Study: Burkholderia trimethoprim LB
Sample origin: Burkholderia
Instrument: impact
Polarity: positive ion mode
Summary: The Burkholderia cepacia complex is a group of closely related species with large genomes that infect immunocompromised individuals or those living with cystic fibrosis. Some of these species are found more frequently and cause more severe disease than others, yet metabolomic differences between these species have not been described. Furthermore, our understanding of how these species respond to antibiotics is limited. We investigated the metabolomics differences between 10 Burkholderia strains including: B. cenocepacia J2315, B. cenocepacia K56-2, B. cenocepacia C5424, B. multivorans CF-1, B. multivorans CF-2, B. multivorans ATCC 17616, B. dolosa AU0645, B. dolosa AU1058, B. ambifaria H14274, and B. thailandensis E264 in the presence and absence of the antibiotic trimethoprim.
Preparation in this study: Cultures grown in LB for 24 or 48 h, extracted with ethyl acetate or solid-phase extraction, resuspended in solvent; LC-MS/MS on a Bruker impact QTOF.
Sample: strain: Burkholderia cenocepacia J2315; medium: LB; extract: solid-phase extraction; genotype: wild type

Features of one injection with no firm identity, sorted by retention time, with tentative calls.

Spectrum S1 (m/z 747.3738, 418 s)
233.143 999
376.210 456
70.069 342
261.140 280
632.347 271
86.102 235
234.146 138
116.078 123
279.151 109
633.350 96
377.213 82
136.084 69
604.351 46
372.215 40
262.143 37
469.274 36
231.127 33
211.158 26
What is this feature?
The ion is C39H51N6O9+. This scan alone may not settle the call.

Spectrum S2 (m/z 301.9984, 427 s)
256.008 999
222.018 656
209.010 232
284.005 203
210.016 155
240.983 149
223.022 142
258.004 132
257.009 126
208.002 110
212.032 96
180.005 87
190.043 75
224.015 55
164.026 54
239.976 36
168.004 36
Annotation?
The ion is C11H12NO3S3+. This scan alone may not settle the call.

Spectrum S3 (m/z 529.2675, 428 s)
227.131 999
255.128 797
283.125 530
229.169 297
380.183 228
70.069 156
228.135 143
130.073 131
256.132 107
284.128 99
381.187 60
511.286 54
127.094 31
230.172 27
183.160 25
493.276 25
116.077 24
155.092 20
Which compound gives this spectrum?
Tentative composition C27H37N4O7+. This ion alone may not settle the call. Estimated probability 0.84.
Annotated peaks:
227.131 = C15H17NO+•
283.125 = C8H19N4O7+
380.183 = C18H26N3O6+ loss of C9H11NO

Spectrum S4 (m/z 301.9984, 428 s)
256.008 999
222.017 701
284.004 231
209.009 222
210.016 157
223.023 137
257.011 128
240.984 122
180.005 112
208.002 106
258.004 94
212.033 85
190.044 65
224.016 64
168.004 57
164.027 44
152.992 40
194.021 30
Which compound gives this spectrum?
The ion is C11H12NO3S3+. This scan alone may not settle the call.

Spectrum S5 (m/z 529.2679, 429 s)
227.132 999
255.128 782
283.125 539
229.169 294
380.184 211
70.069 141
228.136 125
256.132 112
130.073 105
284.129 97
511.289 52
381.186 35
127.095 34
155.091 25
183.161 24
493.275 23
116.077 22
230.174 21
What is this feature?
C27H37N4O7+; most likely C27H36N4O7 as [M+H]+. No structure assigned. This ion alone may not settle the call. Estimated probability 0.75.
Annotated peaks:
227.132 = C15H17NO+•
283.125 = C8H19N4O7+

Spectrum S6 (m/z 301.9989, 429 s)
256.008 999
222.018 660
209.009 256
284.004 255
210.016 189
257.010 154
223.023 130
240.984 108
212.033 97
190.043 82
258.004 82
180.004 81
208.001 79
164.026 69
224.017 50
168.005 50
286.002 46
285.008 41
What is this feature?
The ion is C11H12NO3S3+. This scan alone may not settle the call.

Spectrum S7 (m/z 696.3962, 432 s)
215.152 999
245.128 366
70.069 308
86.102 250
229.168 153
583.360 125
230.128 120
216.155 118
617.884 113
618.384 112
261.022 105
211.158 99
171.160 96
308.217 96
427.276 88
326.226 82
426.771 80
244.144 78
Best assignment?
Tentative composition C32H54N7O10+. This scan alone may not settle the call. Estimated probability 0.71.
Annotated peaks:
230.128 = C11H14N6+•
245.128 = C12H15N5O+•

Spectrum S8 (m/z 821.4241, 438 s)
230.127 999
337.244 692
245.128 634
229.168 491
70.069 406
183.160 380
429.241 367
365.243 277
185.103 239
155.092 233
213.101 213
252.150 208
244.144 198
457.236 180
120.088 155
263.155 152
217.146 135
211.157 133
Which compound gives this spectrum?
Tentative composition C41H57N8O10+. This scan alone may not settle the call. Estimated probability 0.52.
Annotated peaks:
185.103 = C7H13N4O2+
211.157 = C10H19N4O+
213.101 = C10H15NO4+•
217.146 = C12H17N4+
244.144 = C12H16N6+•
245.128 = C14H17N2O2+
252.150 = C16H18N3+
263.155 = C18H19N2+
365.243 = C16H29N8O2+

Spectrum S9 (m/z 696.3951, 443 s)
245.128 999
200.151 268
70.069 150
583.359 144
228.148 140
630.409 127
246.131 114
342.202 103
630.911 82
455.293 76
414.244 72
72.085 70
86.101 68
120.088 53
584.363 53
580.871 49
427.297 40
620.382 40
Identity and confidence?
C32H54N7O10+; most likely C32H53N7O10 as [M+H]+. No structure assigned. This scan alone may not settle the call. Estimated probability 0.74.
Annotated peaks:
200.151 = C8H18N5O+
245.128 = C12H15N5O+•
342.202 = C14H26N6O4+•
427.297 = C26H39N2O3+
455.293 = C27H39N2O4+

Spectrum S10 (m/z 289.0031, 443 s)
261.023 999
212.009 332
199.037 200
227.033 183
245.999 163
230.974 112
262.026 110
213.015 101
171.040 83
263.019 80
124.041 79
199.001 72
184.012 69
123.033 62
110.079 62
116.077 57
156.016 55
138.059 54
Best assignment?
The ion is C11H13O3S3+. This scan alone may not settle the call. Some main peaks are unassigned, so the spectrum may be mixed.

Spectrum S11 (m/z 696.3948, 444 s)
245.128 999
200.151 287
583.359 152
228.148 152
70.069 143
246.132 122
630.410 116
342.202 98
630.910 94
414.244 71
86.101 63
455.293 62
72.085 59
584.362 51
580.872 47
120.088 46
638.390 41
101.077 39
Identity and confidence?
C32H54N7O10+; most likely C32H53N7O10 as [M+H]+. No structure assigned. This scan alone may not settle the call. Estimated probability 0.74.
Annotated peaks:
200.151 = C8H18N5O+
245.128 = C12H15N5O+•

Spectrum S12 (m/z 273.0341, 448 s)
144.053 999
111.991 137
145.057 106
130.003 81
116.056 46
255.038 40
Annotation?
Tentative composition C13H9N2O3S+. This scan alone may not settle the call.

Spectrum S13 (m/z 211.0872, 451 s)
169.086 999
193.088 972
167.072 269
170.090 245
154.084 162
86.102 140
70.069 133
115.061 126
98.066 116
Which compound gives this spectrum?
The ion is C13H11N2O+. This scan alone may not settle the call.

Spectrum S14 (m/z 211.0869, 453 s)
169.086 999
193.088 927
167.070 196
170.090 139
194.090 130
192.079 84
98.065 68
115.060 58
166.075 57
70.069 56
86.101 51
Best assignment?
The ion is C13H11N2O+. This scan alone may not settle the call.

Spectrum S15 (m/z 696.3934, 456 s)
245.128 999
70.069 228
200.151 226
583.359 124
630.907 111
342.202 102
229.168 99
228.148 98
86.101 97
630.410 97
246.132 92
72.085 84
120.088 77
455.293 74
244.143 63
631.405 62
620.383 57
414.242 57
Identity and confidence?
Tentative composition C32H54N7O10+. This scan alone may not settle the call. Estimated probability 0.68.
Annotated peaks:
200.151 = C8H18N5O+
245.128 = C12H15N5O+•
342.202 = C16H28N3O5+
455.293 = C27H39N2O4+

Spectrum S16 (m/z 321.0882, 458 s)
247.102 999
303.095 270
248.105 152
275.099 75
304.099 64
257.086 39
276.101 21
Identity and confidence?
The ion is C18H13N2O4+. This scan alone may not settle the call.

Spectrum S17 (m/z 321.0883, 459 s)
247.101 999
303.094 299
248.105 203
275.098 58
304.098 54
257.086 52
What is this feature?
The ion is C18H13N2O4+. This scan alone may not settle the call.

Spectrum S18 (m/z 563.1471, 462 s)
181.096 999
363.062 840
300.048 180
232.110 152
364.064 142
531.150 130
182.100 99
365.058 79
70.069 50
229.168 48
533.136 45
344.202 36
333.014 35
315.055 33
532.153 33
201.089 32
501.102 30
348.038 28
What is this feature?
Unknown.

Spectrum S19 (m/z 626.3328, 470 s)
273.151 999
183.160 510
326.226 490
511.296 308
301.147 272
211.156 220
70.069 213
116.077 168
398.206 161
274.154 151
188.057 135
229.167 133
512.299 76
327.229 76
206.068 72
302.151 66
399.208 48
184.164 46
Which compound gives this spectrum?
Tentative composition C31H44N7O7+. This scan alone may not settle the call.

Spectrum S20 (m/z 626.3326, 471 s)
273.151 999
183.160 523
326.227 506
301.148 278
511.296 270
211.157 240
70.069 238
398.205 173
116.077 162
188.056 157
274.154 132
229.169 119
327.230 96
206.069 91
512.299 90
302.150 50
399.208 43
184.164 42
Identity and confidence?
C31H44N7O7+; most likely C31H43N7O7 as [M+H]+. No structure assigned. This scan alone may not settle the call. Estimated probability 0.77.
Annotated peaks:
183.160 = C9H19N4+
206.069 = C8H8N5O2+
211.157 = C10H19N4O+
273.151 = C20H19N+•
301.148 = C7H21N6O7+
398.205 = C17H28N5O6+

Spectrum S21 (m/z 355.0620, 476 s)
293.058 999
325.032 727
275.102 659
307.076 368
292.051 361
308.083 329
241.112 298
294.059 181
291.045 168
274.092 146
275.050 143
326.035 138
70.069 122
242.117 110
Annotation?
Tentative composition C15H19N2O2S3+. This scan alone may not settle the call.

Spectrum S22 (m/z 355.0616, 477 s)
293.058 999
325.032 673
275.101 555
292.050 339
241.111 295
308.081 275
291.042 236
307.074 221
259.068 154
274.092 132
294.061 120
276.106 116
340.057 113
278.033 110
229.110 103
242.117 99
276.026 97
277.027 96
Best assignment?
Tentative composition C15H19N2O2S3+. This scan alone may not settle the call.

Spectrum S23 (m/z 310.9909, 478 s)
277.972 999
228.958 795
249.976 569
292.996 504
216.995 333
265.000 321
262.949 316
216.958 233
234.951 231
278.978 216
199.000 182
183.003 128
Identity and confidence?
Likely inorganic or metal-containing ion. Estimated probability 0.80.

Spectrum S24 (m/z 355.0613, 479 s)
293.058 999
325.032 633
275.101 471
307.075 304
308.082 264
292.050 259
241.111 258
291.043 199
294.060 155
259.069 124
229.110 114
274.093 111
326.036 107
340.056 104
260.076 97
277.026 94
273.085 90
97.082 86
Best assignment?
Tentative composition C15H19N2O2S3+. This scan alone may not settle the call.

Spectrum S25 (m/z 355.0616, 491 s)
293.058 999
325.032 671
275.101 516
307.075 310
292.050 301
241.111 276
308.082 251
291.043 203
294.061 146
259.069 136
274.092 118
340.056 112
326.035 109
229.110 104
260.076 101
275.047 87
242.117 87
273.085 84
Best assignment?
Tentative composition C15H19N2O2S3+. This scan alone may not settle the call.
